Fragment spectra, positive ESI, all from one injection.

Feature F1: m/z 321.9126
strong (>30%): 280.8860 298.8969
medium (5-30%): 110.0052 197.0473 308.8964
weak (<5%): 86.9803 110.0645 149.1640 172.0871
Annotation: Likely inorganic or metal-containing ion. Confidence 0.80. Observed at 943 s.

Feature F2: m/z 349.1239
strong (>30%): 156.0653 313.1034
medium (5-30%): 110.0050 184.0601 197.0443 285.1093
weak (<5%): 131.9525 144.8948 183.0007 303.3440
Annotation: Precursor loses 2 H2O to 313.1034, CH2O2 + H2O to 285.1093. Small ions: 156.0653 C7H10NO3+. Ranked ion formulas (unconfirmed): C14H25N2O4S2+ (85% of fragment height). Observed at 955 s.

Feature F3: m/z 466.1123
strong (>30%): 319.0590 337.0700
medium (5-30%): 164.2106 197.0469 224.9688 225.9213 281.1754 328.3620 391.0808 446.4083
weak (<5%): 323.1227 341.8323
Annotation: Precursor loses C2H5NO2 to 391.0808, C5H7NO3 to 337.0700. Ranked ion formulas (unconfirmed): C19H25NNaO9S+ (73% of fragment height). Observed at 962 s.

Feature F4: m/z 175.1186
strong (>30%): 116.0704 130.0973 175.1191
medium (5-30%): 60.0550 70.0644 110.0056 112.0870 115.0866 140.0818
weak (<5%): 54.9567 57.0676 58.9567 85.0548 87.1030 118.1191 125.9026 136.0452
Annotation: Tentatively Arginine, NC(N)=NCCCC(N)C(=O)O (C6H14N4O2, [M+H]+). Likely class: Carboxylic acids and derivatives. Confidence 0.58. Observed at 1478 s.
Assigned peaks: 70.0644 C4H8N+ | 112.0870 C5H10N3+ | 115.0866 C5H11N2O+ | 116.0704 C5H10NO2+ | 130.0973 C5H12N3O+ | 140.0818 C6H10N3O+ | 175.1191 precursor
Structure candidates for C6H14N4O2 [M+H]+, most likely first: Arginine, NC(N)=NCCCC(N)C(=O)O, p=0.58 | [1-amino-4-(diaminomethylideneamino)butyl] formate, NC(N)=NCCCC(N)OC=O, p=0.04 | 3-amino-5-(diaminomethylideneamino)pentanoic acid, N=C(N)NCCC(N)CC(=O)O, p=0.03 | something else, p=0.35

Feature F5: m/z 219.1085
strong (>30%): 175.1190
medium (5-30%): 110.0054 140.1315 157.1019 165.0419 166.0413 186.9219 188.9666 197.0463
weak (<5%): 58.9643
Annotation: Tentative composition C7H15N4O4+. This scan alone may not settle the call. Confidence 0.74. Observed at 1481 s.
Assigned peaks: 175.1190 C6H15N4O2+

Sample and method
Species: Schizosaccharomyces pombe
Acquired on: LTQ Orbitrap Classic (Thermo Scientific)
Sample: material: cell extract
Study: MetaboLights MTBLS316 - GNPS Specific biomarkers for stochastic division patterns and starvation-induced quiescence under limited glucose levels in fission yeast
